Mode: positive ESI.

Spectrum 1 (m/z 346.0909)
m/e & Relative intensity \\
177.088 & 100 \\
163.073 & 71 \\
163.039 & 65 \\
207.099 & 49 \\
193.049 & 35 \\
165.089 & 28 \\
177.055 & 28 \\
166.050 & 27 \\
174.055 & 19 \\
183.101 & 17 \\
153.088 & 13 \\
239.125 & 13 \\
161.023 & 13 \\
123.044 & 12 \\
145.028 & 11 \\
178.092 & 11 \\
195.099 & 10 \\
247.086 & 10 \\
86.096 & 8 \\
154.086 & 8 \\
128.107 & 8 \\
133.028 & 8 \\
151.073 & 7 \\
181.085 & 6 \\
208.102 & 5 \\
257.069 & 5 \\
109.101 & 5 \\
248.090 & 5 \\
Ion formula probably C17H16NO7+. A better scan would help confirm this. Some main peaks are unassigned, so the spectrum may be mixed. Eluted at 3.8 min.

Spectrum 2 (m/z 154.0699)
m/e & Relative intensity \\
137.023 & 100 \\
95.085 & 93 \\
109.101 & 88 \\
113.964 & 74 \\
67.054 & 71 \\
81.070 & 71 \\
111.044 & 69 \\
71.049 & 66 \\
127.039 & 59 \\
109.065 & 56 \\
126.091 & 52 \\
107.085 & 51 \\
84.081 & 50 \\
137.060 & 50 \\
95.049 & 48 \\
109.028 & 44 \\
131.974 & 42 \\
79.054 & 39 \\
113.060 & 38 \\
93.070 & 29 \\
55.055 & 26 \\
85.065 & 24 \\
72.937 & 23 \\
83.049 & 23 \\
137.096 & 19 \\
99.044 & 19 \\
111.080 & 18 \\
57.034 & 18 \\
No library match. No formula scored well. Small ions: 107.085 C8H11+, 95.085 C7H11+, 93.070 C7H9+, 85.065 C5H9O+, 84.081 C5H10N+, 81.070 C6H9+, 79.054 C6H7+, 67.054 C5H7+, 55.055 C4H7+. Possible markers: 84.081 (lysine or pipecolate immonium). Eluted at 3.9 min.

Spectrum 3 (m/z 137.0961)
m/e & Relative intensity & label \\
137.096 & 100 & C9H13O+ precursor \\
120.044 & 54 &  \\
127.039 & 26 &  \\
81.070 & 25 & C6H9+ (C3H4O lost) \\
109.065 & 22 & C7H9O+ (C2H4 lost) \\
67.054 & 20 & C5H7+ (C4H6O lost) \\
109.028 & 17 &  \\
95.049 & 17 & C6H7O+ (C3H6 lost) \\
91.054 & 16 & C7H7+ (C2H6O lost) \\
109.101 & 15 & C8H13+ (CO lost) \\
119.049 & 14 &  \\
95.085 & 13 & C7H11+ (C2H2O lost) \\
79.054 & 13 & C6H7+ (C3H6O lost) \\
119.085 & 9 & C9H11+ (H2O lost) \\
93.070 & 9 & C7H9+ (C2H4O lost) \\
110.060 & 5 &  \\
53.038 & 4 & C4H5+ (C5H8O lost) \\
71.049 & 4 & C4H7O+ (C5H6 lost) \\
81.033 & 3 & C5H5O+ (C4H8 lost) \\
55.018 & 3 & C3H3O+ (C6H10 lost) \\
69.033 & 2 & C4H5O+ (C5H8 lost) \\
94.065 & 2 &  \\
110.068 & 2 &  \\
82.073 & 2 &  \\
107.085 & 2 &  \\
128.043 & 2 &  \\
57.033 & 2 &  \\
55.054 & 1 &  \\
Ion formula C9H13O+; adduct and structure open. Estimated probability 0.96. Eluted at 4.0 min.

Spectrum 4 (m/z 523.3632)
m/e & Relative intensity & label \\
505.352 & 100 & C30H49O6+ (H2O lost) \\
115.075 & 30 & C6H11O2+ \\
71.049 & 26 & C4H7O+ \\
469.330 & 21 & C30H45O4+ (3 H2O lost) \\
127.112 & 19 & C8H15O+ \\
121.101 & 18 & C9H13+ \\
97.065 & 17 & C6H9O+ \\
109.101 & 17 & C8H13+ \\
451.320 & 16 & C30H43O3+ (H8O4 lost) \\
69.070 & 16 & C5H9+ \\
95.085 & 15 & C7H11+ \\
506.356 & 14 &  \\
123.117 & 12 & C9H15+ \\
99.044 & 12 & C5H7O2+ \\
133.101 & 11 & C10H13+ \\
81.070 & 11 & C6H9+ \\
107.085 & 10 & C8H11+ \\
147.117 & 10 & C11H15+ \\
125.096 & 10 & C8H13O+ \\
487.340 & 10 & C30H47O5+ (2 H2O lost) \\
175.075 & 10 & C11H11O2+ \\
145.101 & 9 & C11H13+ \\
343.226 & 9 &  \\
233.117 & 9 & C14H17O3+ \\
175.111 & 9 & C12H15O+ \\
341.211 & 8 &  \\
163.075 & 8 & C10H11O2+ \\
159.116 & 8 & C12H15+ \\
Ion formula probably C30H51O7+. Another ion of the same compound would help confirm this. Estimated probability 0.52. Eluted at 4.1 min.

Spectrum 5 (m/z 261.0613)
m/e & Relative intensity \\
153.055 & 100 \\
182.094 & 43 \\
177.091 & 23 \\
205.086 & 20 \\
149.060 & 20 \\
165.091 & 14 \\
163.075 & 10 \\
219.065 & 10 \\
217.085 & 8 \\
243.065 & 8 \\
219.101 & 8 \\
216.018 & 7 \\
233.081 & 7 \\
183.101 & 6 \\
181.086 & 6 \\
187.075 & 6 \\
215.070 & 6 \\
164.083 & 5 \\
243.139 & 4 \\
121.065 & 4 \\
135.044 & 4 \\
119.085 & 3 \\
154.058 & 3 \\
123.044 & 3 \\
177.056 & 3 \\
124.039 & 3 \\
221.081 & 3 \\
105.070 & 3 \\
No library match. Ranked ion formulas (unconfirmed): C11H17O3S2+ 0.25. Small ions: 153.055 C8H9O3+. Eluted at 4.1 min.

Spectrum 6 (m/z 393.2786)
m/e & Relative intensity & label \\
197.081 & 100 &  \\
181.086 & 75 &  \\
393.276 & 51 & C27H37O2+ precursor \\
125.060 & 42 & C7H9O2+ \\
95.085 & 32 & C7H11+ \\
163.075 & 29 & C10H11O2+ \\
137.060 & 25 & C8H9O2+ \\
113.096 & 23 & C7H13O+ \\
139.075 & 21 & C8H11O2+ \\
251.143 & 17 & C18H19O+ \\
149.023 & 16 &  \\
223.148 & 12 & C17H19+ \\
161.059 & 11 & C10H9O2+ \\
123.044 & 10 & C7H7O2+ \\
179.070 & 9 &  \\
263.179 & 9 & C20H23+ \\
233.132 & 9 & C18H17+ \\
150.026 & 8 &  \\
193.101 & 8 & C15H13+ \\
375.267 & 8 & C27H35O+ (H2O lost) \\
225.163 & 7 & C17H21+ \\
57.034 & 7 & C3H5O+ \\
281.190 & 7 & C20H25O+ \\
81.070 & 6 & C6H9+ \\
365.283 & 6 & C26H37O+ (CO lost) \\
249.127 & 6 & C18H17O+ \\
83.085 & 6 & C6H11+ \\
213.999 & 6 &  \\
Ion formula probably C27H37O2+. Another ion of the same compound would help confirm this. Estimated probability 0.79. Eluted at 4.1 min.

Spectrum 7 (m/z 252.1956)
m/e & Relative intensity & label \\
252.195 & 100 & C15H26NO2+ precursor \\
235.096 & 88 &  \\
70.065 & 84 & C4H8N+ \\
96.044 & 83 & C5H6NO+ \\
127.112 & 32 & C8H15O+ \\
126.091 & 30 & C7H12NO+ \\
57.070 & 28 & C4H9+ \\
211.096 & 19 &  \\
209.117 & 15 &  \\
212.128 & 13 &  \\
211.145 & 11 &  \\
191.106 & 11 &  \\
95.085 & 9 & C7H11+ \\
109.101 & 9 & C8H13+ \\
207.101 & 9 &  \\
137.060 & 9 & C8H9O2+ \\
81.070 & 8 & C6H9+ \\
220.072 & 7 &  \\
197.117 & 7 &  \\
67.054 & 6 & C5H7+ \\
69.070 & 5 & C5H9+ \\
141.055 & 5 &  \\
189.090 & 5 &  \\
121.101 & 4 & C9H13+ \\
107.085 & 4 & C8H11+ \\
93.070 & 4 & C7H9+ \\
139.038 & 4 &  \\
193.049 & 4 &  \\
Ion formula C15H26NO2+; adduct and structure open. A better scan would help confirm this. Estimated probability 0.98. Eluted at 6.0 min.

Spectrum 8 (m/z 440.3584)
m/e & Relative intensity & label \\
59.049 & 100 & C3H7O+ \\
173.153 & 25 & C10H21O2+ \\
115.112 & 20 & C7H15O+ \\
109.101 & 13 & C8H13+ \\
95.085 & 11 & C7H11+ \\
57.070 & 10 & C4H9+ \\
127.112 & 10 & C8H15O+ \\
117.091 & 10 & C6H13O2+ \\
107.085 & 9 & C8H11+ \\
81.070 & 9 & C6H9+ \\
121.101 & 7 & C9H13+ \\
135.117 & 7 & C10H15+ \\
69.070 & 7 & C5H9+ \\
299.200 & 7 &  \\
147.117 & 7 & C11H15+ \\
123.117 & 7 & C9H15+ \\
71.049 & 6 & C4H7O+ \\
267.174 & 6 &  \\
133.101 & 6 & C10H13+ \\
159.117 & 6 & C12H15+ \\
161.132 & 5 & C12H17+ \\
215.179 & 5 & C16H23+ \\
187.148 & 5 & C14H19+ \\
175.148 & 5 & C13H19+ \\
423.362 & 5 &  \\
93.070 & 5 & C7H9+ \\
119.085 & 5 & C9H11+ \\
229.195 & 4 & C17H25+ \\
Ion C22H50NO7+, likely [M+NH4]+ of C22H46O7; structure open. A better scan would help confirm this. Estimated probability 0.88. Eluted at 6.2 min.
Ranked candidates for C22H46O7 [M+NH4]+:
- CCCCOCC(C)OCC(C)OCC(C)OCC(C)OCC(C)OCC(C)O (0.24)
- CCCCOC(C)COC(C)COC(C)COC(C)COC(C)COC(C)CO (0.14)
- CC(C)COC(C)COC(C)COC(C)COC(C)COC(C)COC(C)CO (0.03)
- not listed (0.59)

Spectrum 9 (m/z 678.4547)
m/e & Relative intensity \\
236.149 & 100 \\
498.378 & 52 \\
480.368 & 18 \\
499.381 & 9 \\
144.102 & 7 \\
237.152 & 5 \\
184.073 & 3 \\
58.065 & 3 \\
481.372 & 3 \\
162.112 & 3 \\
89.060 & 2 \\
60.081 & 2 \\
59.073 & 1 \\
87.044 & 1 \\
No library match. Ranked ion formulas (unconfirmed): C38H64NO9+ 0.13. Small ions: 144.102 C7H14NO2+. Eluted at 6.9 min.

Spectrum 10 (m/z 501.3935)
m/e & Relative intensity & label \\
236.149 & 100 &  \\
229.195 & 70 & C17H25+ \\
501.390 & 63 & C32H53O4+ precursor \\
241.195 & 54 & C18H25+ \\
89.060 & 45 &  \\
423.361 & 35 & C30H47O+ (C2H6O3 lost) \\
121.101 & 30 & C9H13+ \\
127.112 & 30 & C8H15O+ \\
133.086 & 28 &  \\
109.101 & 26 & C8H13+ \\
135.117 & 26 & C10H15+ \\
121.065 & 26 & C8H9O+ \\
123.117 & 23 & C9H15+ \\
95.085 & 21 & C7H11+ \\
165.091 & 20 & C10H13O2+ \\
119.085 & 20 & C9H11+ \\
359.205 & 18 &  \\
71.086 & 18 & C5H11+ \\
215.179 & 18 & C16H23+ \\
107.085 & 17 & C8H11+ \\
237.152 & 16 &  \\
81.070 & 16 & C6H9+ \\
133.101 & 16 & C10H13+ \\
159.116 & 15 & C12H15+ \\
482.384 & 15 &  \\
291.232 & 15 & C19H31O2+ \\
255.210 & 14 & C19H27+ \\
69.070 & 14 & C5H9+ \\
Ion formula probably C32H53O4+. Estimated probability 0.57. Eluted at 7.2 min.

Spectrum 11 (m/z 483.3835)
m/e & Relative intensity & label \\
340.321 & 100 &  \\
229.195 & 85 & C17H25+ \\
423.362 & 64 & C30H47O+ (C2H4O2 lost) \\
241.195 & 62 & C18H25+ \\
127.112 & 40 & C8H15O+ \\
483.381 & 37 & C32H51O3+ precursor \\
121.101 & 35 & C9H13+ \\
283.264 & 35 &  \\
59.049 & 32 & C3H7O+ \\
109.101 & 32 & C8H13+ \\
123.117 & 29 & C9H15+ \\
135.117 & 29 & C10H15+ \\
73.028 & 29 & C3H5O2+ \\
215.179 & 27 & C16H23+ \\
95.085 & 25 & C7H11+ \\
119.086 & 22 & C9H11+ \\
156.138 & 22 &  \\
107.085 & 21 & C8H11+ \\
102.091 & 20 &  \\
81.070 & 19 & C6H9+ \\
177.164 & 18 & C13H21+ \\
227.179 & 18 & C17H23+ \\
301.215 & 17 & C20H29O2+ \\
69.070 & 17 & C5H9+ \\
133.101 & 16 & C10H13+ \\
57.070 & 15 & C4H9+ \\
175.148 & 15 & C13H19+ \\
89.060 & 15 &  \\
Ion C32H51O3+, likely [M+H]+ of C32H50O3; structure open. Estimated probability 0.82. Eluted at 7.2 min.

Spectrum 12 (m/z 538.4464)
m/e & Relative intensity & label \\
170.154 & 100 & C10H20NO+ \\
153.088 & 67 &  \\
183.100 & 47 &  \\
127.112 & 24 & C8H15O+ \\
109.101 & 22 & C8H13+ \\
89.060 & 21 &  \\
123.116 & 17 & C9H15+ \\
125.096 & 17 & C8H13O+ \\
81.070 & 16 & C6H9+ \\
95.085 & 16 & C7H11+ \\
107.086 & 15 & C8H11+ \\
149.132 & 14 & C11H17+ \\
457.365 & 14 &  \\
121.101 & 9 & C9H13+ \\
93.070 & 9 & C7H9+ \\
135.117 & 8 & C10H15+ \\
143.107 & 8 & C8H15O2+ \\
69.070 & 8 & C5H9+ \\
155.106 & 7 & C9H15O2+ \\
156.138 & 7 & C9H18NO+ \\
147.117 & 7 & C11H15+ \\
119.086 & 7 & C9H11+ \\
83.085 & 7 & C6H11+ \\
71.086 & 7 & C5H11+ \\
133.101 & 7 & C10H13+ \\
475.373 & 6 &  \\
67.054 & 6 & C5H7+ \\
139.073 & 6 &  \\
Ion formula probably C32H60NO5+. A better scan would help confirm this. Estimated probability 0.76. Eluted at 7.2 min.

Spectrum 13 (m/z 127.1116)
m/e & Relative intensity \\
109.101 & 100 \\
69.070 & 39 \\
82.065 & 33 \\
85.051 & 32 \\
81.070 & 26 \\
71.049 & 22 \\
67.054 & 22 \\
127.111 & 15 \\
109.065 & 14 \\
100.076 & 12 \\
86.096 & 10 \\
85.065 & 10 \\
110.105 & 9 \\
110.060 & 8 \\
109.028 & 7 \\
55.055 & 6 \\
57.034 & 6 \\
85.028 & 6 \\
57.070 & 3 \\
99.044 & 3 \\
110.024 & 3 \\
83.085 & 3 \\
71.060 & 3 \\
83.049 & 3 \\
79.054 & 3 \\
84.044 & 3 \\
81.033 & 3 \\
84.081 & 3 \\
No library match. No formula scored well. Mass differences fit H2O to 109.101, C2H6O to 81.070, C4H8 to 71.049. Small ions: 109.101 C8H13+, 86.096 C5H12N+, 85.065 C5H9O+, 82.065 C5H8N+, 81.070 C6H9+, 71.049 C4H7O+, 69.070 C5H9+, 67.054 C5H7+, 57.034 C3H5O+, 55.055 C4H7+. Eluted at 7.3 min.

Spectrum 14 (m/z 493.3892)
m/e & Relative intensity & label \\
109.101 & 100 & C8H13+ \\
127.112 & 82 & C8H15O+ \\
452.276 & 82 &  \\
125.096 & 62 & C8H13O+ \\
95.085 & 55 & C7H11+ \\
135.080 & 50 & C9H11O+ \\
413.322 & 50 &  \\
81.070 & 45 & C6H9+ \\
121.101 & 45 & C9H13+ \\
155.106 & 44 & C9H15O2+ \\
67.054 & 39 & C5H7+ \\
107.085 & 39 & C8H11+ \\
123.117 & 39 & C9H15+ \\
93.070 & 36 & C7H9+ \\
133.101 & 36 & C10H13+ \\
147.117 & 33 & C11H15+ \\
71.049 & 32 & C4H7O+ \\
151.112 & 31 & C10H15O+ \\
135.117 & 30 & C10H15+ \\
457.366 & 30 & C30H49O3+ (2 H2O lost) \\
149.132 & 29 & C11H17+ \\
493.384 & 28 & C30H53O5+ precursor \\
159.117 & 28 & C12H15+ \\
439.357 & 27 & C30H47O2+ (3 H2O lost) \\
119.086 & 25 & C9H11+ \\
183.138 & 24 & C11H19O2+ \\
69.070 & 22 & C5H9+ \\
83.085 & 20 & C6H11+ \\
Ion C30H53O5+, likely [M+H]+ of C30H52O5; structure open. Estimated probability 0.71. Eluted at 7.4 min.

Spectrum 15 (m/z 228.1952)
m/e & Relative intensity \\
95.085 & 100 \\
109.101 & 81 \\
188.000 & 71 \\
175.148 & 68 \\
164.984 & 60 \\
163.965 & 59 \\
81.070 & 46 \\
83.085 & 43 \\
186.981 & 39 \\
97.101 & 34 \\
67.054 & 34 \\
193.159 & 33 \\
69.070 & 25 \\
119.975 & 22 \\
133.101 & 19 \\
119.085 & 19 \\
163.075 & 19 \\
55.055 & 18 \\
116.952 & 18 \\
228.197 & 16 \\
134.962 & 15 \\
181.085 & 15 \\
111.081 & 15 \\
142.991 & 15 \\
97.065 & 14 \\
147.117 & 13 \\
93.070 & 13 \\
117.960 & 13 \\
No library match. No formula scored well. Mass differences fit H2O + NH3 to 193.159. Small ions: 111.081 C7H11O+, 109.101 C8H13+, 97.101 C7H13+, 97.065 C6H9O+, 95.085 C7H11+, 83.085 C6H11+, 81.070 C6H9+, 69.070 C5H9+, 67.054 C5H7+, 55.055 C4H7+. Eluted at 7.6 min.

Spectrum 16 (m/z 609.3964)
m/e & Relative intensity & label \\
609.395 & 100 & C30H53N6O7+ precursor \\
465.131 & 18 &  \\
412.156 & 9 &  \\
194.117 & 8 & C11H16NO2+ \\
283.263 & 8 & C18H35O2+ \\
453.306 & 5 & C23H41N4O5+ \\
481.301 & 4 & C24H41N4O6+ \\
114.055 & 3 & C5H8NO2+ \\
157.097 & 3 & C7H13N2O2+ \\
466.134 & 3 &  \\
453.183 & 3 &  \\
421.142 & 2 &  \\
454.309 & 2 &  \\
189.127 & 2 & C13H17O+ \\
482.304 & 2 &  \\
288.053 & 2 &  \\
58.065 & 2 & C3H8N+ \\
270.042 & 2 &  \\
447.119 & 2 &  \\
413.159 & 2 &  \\
391.058 & 2 &  \\
100.112 & 1 & C6H14N+ \\
195.120 & 1 &  \\
147.116 & 1 & C11H15+ \\
95.085 & 1 & C7H11+ \\
340.224 & 1 & C17H30N3O4+ \\
69.070 & 1 & C5H9+ \\
175.108 & 1 & C7H15N2O3+ \\
Ion C30H53N6O7+, likely [M+H]+ of C30H52N6O7; structure open. Class: Peptidomimetics. Estimated probability 0.94. Eluted at 8.4 min.

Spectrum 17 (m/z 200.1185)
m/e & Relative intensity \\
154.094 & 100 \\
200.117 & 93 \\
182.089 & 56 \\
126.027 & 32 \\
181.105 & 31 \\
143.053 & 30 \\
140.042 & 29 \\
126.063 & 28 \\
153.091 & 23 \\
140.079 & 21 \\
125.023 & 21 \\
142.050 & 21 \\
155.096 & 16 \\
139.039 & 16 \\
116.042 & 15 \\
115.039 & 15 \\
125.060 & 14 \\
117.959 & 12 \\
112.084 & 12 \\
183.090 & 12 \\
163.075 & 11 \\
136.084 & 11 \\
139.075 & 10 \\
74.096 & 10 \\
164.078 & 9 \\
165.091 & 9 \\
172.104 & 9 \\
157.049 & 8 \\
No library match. No formula scored well. Small ions: 74.096 C4H12N+. Eluted at 8.9 min.

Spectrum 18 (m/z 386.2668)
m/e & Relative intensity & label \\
214.107 & 100 &  \\
386.268 & 98 & C24H36NO3+ precursor \\
368.258 & 62 & C24H34NO2+ (H2O lost) \\
170.117 & 50 & C9H16NO2+ \\
173.132 & 30 & C13H17+ \\
196.133 & 28 & C11H18NO2+ \\
191.179 & 19 & C14H23+ \\
175.148 & 12 & C13H19+ \\
369.261 & 10 &  \\
196.096 & 9 & C10H14NO3+ \\
199.148 & 9 & C15H19+ \\
95.085 & 8 & C7H11+ \\
119.085 & 7 & C9H11+ \\
182.117 & 7 & C10H16NO2+ \\
189.164 & 7 & C14H21+ \\
358.274 & 6 & C23H36NO2+ (CO lost) \\
215.111 & 6 &  \\
311.187 & 6 &  \\
147.117 & 5 & C11H15+ \\
135.117 & 5 & C10H15+ \\
217.159 & 4 & C15H21O+ \\
121.101 & 4 & C9H13+ \\
145.101 & 3 &  \\
210.149 & 3 &  \\
81.070 & 3 &  \\
109.101 & 3 &  \\
107.085 & 3 &  \\
171.120 & 3 &  \\
Ion C24H36NO3+, likely [M+H]+ of C24H35NO3; structure open. Estimated probability 0.92. Eluted at 9.3 min.

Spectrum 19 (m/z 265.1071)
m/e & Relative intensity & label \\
168.078 & 100 & C9H12O3+• \\
265.107 & 86 & C14H17O5+ precursor \\
203.106 & 42 & C13H15O2+ (CH2O3 lost) \\
139.039 & 40 & C7H7O3+ \\
247.096 & 11 & C14H15O4+ (H2O lost) \\
83.049 & 11 & C5H7O+ \\
167.070 & 8 & C9H11O3+ (C5H6O2 lost) \\
139.075 & 7 & C8H11O2+ \\
219.175 & 6 &  \\
95.086 & 5 & C7H11+ \\
169.081 & 5 &  \\
219.101 & 5 & C13H15O3+ (CH2O2 lost) \\
97.028 & 5 & C5H5O2+ \\
81.070 & 4 & C6H9+ \\
135.044 & 4 &  \\
109.101 & 4 &  \\
123.044 & 4 &  \\
188.083 & 4 &  \\
191.107 & 4 &  \\
121.101 & 3 &  \\
100.075 & 3 &  \\
83.085 & 3 &  \\
69.070 & 3 &  \\
204.110 & 2 &  \\
97.101 & 2 &  \\
175.112 & 2 &  \\
131.085 & 2 &  \\
107.085 & 2 &  \\
Tentatively COc1cc(C(C)C2OC(=O)C=C2C)oc(=O)c1C or a related isomer (C14H16O5, [M+H]+). Estimated probability 0.51. Eluted at 9.6 min.
Ranked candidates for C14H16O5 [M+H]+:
- COc1cc(C(C)C2OC(=O)C=C2C)oc(=O)c1C (0.31)
- not listed (0.69)

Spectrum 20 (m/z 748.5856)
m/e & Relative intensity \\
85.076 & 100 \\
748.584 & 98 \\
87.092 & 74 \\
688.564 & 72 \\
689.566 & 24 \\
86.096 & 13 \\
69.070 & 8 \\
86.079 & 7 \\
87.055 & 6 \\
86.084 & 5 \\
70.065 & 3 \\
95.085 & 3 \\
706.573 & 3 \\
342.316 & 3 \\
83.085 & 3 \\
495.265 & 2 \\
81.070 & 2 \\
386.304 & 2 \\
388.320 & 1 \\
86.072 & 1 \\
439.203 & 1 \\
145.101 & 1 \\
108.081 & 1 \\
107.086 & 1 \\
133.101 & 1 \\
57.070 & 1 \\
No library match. No formula scored well. Mass differences fit C2H4O2 to 688.564. Small ions: 87.092 C4H11N2+, 87.055 C3H7N2O+, 86.096 C5H12N+, 85.076 C4H9N2+, 69.070 C5H9+. Eluted at 11.5 min.

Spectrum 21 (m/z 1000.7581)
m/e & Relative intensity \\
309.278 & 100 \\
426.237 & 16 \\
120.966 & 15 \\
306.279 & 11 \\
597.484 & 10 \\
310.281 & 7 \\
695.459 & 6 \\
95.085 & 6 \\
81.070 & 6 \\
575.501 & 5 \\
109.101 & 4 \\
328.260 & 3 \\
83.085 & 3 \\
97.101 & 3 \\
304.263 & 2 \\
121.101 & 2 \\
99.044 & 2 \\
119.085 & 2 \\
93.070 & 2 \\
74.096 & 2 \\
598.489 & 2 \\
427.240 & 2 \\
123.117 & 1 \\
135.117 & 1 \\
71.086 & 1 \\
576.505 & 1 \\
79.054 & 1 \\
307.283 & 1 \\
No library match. No formula scored well. Small ions: 95.085 C7H11+, 81.070 C6H9+. Eluted at 12.0 min.

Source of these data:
Organism or sample type: Alternaria
Instrument: Q Exactive
Extract: ethyl acetate
Method: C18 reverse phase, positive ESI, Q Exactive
Time: 3 weeks
Material: fungal culture extract
Project: Chemical and Genetic Fungal Diversity
Tags: LCMS, ALTERNARIA
